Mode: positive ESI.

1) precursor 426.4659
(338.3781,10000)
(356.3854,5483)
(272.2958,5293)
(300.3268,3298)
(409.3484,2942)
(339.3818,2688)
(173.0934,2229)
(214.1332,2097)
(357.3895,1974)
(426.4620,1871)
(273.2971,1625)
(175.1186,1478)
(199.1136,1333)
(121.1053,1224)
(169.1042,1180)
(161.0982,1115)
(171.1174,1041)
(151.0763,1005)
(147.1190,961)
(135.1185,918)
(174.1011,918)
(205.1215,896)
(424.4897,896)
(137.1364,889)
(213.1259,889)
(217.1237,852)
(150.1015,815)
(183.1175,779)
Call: Tentative composition C28H60NO+. Retention 8.9 min.

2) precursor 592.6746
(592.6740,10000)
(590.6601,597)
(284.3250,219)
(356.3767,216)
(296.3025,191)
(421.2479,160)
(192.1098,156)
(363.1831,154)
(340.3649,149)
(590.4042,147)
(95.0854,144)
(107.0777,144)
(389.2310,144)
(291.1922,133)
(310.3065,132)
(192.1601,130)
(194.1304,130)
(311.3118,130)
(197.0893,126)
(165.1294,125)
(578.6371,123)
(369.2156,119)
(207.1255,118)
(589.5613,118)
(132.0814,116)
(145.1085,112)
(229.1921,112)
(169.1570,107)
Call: Composition C41H86N+; not identified further. A better scan would help confirm this. Retention 9.0 min.

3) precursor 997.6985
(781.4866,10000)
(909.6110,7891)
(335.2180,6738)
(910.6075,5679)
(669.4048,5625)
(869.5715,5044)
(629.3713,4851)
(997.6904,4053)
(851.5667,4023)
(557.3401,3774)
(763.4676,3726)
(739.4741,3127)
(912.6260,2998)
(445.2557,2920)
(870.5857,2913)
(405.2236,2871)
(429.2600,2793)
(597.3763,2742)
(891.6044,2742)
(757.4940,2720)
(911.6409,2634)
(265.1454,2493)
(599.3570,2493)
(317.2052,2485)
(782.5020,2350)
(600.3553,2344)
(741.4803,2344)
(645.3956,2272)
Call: Tentative composition C61H99NaO7P+. Another ion of the same compound would help confirm this. Retention 9.2 min.

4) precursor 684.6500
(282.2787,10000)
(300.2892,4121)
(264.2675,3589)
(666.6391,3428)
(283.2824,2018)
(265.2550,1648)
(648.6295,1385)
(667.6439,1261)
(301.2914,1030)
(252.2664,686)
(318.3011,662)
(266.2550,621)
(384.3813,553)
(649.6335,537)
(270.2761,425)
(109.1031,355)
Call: Composition C42H86NO5+; not identified further. Retention 9.2 min.

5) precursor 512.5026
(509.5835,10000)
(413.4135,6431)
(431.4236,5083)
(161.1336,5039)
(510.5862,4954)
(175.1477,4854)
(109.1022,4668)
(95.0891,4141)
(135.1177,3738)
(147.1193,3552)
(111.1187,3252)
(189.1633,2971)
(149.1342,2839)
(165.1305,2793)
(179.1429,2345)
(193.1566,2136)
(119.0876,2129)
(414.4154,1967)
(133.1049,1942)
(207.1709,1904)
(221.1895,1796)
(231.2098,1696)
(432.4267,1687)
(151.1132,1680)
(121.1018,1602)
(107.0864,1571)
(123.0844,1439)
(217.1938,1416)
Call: Ion C32H66NO3+, likely [M+NH4]+ of C32H62O3; structure open. Retention 9.3 min.

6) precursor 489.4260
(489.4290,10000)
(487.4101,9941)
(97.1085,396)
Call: Tentative composition C30H58NaO3+. Another ion of the same compound would help confirm this. Retention 9.4 min.

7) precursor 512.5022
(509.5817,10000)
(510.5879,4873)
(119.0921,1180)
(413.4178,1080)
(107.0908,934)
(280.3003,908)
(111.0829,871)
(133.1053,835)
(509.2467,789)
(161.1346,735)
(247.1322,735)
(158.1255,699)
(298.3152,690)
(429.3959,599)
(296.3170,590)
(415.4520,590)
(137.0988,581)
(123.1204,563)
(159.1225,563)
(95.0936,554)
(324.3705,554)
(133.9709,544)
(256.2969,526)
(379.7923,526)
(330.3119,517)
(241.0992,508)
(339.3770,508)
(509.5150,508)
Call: Tentative composition C32H66NO3+. Some main peaks are unassigned, so the spectrum may be mixed. Retention 9.4 min.

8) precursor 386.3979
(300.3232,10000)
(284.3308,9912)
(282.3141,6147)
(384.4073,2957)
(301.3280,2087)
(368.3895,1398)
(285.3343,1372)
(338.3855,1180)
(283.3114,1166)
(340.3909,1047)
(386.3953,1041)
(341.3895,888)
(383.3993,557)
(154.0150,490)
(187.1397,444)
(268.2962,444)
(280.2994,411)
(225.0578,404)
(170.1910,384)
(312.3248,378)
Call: Tentative composition C24H52NO2+. Another ion of the same compound would help confirm this. Retention 9.5 min.

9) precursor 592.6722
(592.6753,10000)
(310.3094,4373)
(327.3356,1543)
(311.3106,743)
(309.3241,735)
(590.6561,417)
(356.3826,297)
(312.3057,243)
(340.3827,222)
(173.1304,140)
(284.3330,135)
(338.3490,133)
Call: Tentative composition C41H86N+. Retention 9.5 min.

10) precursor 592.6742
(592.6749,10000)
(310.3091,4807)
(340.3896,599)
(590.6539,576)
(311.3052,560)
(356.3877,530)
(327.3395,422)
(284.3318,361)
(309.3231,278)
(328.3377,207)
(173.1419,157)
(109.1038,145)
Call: Tentative composition C41H86N+. Retention 9.5 min.

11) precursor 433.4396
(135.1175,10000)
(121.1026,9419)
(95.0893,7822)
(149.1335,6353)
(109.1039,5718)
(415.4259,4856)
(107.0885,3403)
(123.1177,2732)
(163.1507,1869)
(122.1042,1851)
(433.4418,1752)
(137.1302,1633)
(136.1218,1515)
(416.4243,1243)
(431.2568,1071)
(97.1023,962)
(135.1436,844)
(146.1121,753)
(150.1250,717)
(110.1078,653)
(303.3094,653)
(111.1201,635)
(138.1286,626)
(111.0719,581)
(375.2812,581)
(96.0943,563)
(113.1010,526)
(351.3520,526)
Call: Tentative composition C30H57O+. Retention 9.6 min.

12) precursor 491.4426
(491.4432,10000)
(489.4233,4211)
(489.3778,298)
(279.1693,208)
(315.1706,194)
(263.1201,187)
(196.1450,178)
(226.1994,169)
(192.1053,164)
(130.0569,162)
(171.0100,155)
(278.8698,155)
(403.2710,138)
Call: Tentative composition C30H60NaO3+. A better scan would help confirm this. Retention 9.6 min.

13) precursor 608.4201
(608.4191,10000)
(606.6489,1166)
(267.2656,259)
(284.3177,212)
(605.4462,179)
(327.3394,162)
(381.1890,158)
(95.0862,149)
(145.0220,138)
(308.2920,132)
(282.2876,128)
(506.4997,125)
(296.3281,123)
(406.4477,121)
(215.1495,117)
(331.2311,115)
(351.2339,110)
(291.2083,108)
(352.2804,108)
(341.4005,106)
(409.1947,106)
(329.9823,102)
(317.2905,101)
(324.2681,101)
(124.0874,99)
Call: Tentative composition C36H60NNaO3P+. Another ion of the same compound would help confirm this. Retention 9.7 min.

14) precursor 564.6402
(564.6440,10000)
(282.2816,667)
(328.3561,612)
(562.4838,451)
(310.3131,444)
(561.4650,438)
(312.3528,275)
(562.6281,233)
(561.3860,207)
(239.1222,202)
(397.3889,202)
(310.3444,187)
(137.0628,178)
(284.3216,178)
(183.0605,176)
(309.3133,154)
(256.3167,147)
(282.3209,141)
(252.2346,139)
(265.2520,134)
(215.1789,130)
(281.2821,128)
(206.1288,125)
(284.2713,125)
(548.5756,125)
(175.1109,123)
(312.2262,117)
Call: Tentative composition C39H82N+. A better scan would help confirm this. Retention 9.8 min.

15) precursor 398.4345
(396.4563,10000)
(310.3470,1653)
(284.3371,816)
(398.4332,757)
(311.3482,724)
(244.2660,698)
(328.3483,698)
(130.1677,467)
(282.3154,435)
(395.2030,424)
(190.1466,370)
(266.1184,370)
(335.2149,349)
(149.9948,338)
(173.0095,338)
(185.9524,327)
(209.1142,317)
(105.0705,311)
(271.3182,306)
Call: Tentative composition C26H56NO+. A better scan would help confirm this. Some main peaks are unassigned, so the spectrum may be mixed. Retention 9.8 min.

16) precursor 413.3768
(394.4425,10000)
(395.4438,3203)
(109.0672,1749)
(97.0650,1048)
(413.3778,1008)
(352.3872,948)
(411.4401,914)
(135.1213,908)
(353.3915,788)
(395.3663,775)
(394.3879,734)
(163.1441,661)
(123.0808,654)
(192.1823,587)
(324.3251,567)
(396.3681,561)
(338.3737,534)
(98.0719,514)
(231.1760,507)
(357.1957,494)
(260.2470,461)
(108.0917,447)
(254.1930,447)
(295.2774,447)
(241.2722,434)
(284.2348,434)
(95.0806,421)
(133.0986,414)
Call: Tentative composition C29H49O+. Some main peaks are unassigned, so the spectrum may be mixed. Retention 9.8 min.

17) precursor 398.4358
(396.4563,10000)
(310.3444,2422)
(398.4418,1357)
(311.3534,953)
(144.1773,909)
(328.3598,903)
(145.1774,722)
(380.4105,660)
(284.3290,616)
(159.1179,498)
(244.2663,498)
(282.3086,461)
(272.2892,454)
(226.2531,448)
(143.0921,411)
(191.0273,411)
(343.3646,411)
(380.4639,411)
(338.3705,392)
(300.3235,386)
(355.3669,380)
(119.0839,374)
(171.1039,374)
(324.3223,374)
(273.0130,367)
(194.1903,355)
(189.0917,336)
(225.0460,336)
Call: Tentative composition C26H56NO+. A better scan would help confirm this. Some main peaks are unassigned, so the spectrum may be mixed. Retention 9.9 min.

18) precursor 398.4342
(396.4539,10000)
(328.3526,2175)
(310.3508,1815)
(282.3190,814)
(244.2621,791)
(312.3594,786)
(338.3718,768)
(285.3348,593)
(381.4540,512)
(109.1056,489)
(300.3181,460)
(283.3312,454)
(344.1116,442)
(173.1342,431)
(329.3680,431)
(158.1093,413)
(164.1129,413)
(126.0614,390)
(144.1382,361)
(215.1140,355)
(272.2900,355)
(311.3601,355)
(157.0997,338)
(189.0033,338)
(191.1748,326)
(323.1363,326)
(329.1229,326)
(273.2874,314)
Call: Tentative composition C26H56NO+. A better scan would help confirm this. Some main peaks are unassigned, so the spectrum may be mixed. Retention 10.0 min.

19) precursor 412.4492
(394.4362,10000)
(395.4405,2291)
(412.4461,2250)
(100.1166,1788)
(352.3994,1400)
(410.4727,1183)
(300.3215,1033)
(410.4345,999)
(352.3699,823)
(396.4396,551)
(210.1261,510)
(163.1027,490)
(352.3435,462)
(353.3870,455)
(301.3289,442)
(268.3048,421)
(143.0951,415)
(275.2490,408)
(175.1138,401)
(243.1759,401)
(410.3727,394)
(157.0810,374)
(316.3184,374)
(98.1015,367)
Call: Tentative composition C27H58NO+. A better scan would help confirm this. Retention 10.0 min.

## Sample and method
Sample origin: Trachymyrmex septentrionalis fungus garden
Acquired on: maXis
Study design: Fungus gardens of the fungus-growing ant Trachymyrmex septentrionalis were treated with Trichoderma sp. JKS1884 or PBS control or left untreated (dry), with or without ants. Fungus garden and ant extracts were sampled at day 0, 2 and 4 to follow metabolite changes during colonization.
Run details: extract: dichloromethane:methanol 2:1; time: day 2; treatment: untreated (dry); material: fungus garden
Data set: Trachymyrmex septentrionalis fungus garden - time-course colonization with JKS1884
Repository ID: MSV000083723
